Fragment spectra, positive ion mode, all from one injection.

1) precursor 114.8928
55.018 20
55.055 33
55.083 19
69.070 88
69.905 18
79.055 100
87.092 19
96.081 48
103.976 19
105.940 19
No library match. No confident formula. Eluted at 20.5 min. CE 35.

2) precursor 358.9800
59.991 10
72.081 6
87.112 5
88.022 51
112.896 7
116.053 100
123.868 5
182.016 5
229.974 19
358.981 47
Probably not a sample metabolite as such: aluminium adduct ion, AlC15H8O7S+. Eluted at 20.5 min. CE 35.

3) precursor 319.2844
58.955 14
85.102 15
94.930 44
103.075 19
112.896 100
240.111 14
Tentative composition C18H39O4+. This ion alone may not settle the call. Much of the strong signal is not assigned to this ion. Eluted at 20.5 min. CE 35.

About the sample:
Sample origin: Vibrio cholerae
Mass spectrometer: Thermo Fusion Orbitrap
Material: bacterial cells
Method: hilic pos
Strain: N16961 background
Run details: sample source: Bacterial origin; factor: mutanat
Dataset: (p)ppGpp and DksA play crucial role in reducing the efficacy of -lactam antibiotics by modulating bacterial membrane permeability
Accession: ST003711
